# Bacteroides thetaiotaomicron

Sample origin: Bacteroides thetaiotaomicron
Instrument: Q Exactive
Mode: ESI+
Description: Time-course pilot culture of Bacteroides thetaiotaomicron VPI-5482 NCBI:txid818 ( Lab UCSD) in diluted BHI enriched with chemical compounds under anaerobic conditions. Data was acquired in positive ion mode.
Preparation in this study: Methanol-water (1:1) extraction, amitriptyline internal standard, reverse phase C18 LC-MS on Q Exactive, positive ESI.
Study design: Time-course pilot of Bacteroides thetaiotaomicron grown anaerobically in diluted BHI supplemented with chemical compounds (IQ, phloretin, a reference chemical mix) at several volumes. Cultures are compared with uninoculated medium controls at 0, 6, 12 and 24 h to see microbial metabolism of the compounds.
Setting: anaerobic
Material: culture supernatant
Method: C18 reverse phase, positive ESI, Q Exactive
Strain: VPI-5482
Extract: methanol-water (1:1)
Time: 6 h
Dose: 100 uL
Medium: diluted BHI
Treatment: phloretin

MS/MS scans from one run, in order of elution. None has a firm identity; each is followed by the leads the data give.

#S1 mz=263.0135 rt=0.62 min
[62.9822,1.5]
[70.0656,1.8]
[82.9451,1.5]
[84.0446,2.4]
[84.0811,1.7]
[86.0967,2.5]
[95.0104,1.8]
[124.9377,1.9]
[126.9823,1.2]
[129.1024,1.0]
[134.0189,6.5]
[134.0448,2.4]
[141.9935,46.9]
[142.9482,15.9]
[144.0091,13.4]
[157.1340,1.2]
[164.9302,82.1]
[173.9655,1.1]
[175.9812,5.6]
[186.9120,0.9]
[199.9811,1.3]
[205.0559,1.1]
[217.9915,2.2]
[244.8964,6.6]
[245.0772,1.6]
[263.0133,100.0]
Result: Likely Cystine, NC(CSSCC(N)C(=O)O)C(=O)O (C6H12N2O4S2, [M+Na]+). Class: Carboxylic acids and derivatives.
Chance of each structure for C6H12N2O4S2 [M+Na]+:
Cystine, NC(CSSCC(N)C(=O)O)C(=O)O, p=0.84
something else, p=0.16
Peaks:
141.9935: C3H5NNaO2S+ loss of C3H7NO2S
144.0091: C3H7NNaO2S+ loss of C3H5NO2S
164.9302: C3HO4S2+ loss of C3H11N2Na
175.9812: C3H7NNaO2S2+ loss of C3H5NO2
263.0133: precursor

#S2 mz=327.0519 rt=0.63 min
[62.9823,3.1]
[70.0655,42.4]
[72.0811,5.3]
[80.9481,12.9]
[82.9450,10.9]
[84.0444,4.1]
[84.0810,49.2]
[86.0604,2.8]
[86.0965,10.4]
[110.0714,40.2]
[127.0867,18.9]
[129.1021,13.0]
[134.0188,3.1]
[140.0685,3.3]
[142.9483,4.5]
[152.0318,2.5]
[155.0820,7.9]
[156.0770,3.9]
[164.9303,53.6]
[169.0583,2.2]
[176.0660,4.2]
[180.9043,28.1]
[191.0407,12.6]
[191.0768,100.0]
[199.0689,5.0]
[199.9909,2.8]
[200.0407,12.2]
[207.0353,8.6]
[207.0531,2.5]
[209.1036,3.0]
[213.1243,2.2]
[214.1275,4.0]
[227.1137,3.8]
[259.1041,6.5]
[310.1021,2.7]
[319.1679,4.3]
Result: Fragments with one fitting formula: 110.0714 C5H8N3+, 86.0965 C5H12N+, 84.0810 C5H10N+, 72.0811 C4H10N+, 70.0655 C4H8N+. Commonly read as 110.0714 (histidine immonium), 84.0810 (lysine or pipecolate immonium), 70.0655 (proline immonium), though other structures fit. Formula: undetermined. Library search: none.

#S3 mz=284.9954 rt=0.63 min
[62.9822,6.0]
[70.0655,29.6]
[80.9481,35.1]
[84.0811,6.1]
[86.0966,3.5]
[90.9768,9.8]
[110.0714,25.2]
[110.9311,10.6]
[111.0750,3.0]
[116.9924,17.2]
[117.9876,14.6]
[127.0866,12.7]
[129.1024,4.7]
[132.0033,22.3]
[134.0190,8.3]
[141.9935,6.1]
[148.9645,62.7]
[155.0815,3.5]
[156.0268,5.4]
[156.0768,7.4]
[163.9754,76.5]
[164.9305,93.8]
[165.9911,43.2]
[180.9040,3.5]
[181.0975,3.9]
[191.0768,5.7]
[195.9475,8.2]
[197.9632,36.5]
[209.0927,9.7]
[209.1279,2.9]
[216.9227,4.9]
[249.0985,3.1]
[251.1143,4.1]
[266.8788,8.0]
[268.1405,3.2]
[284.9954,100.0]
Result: Fragments with one fitting formula: 84.0811 C5H10N+, 70.0655 C4H8N+. Commonly read as 70.0655 (proline immonium), though other structures fit. Formula: undetermined. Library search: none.
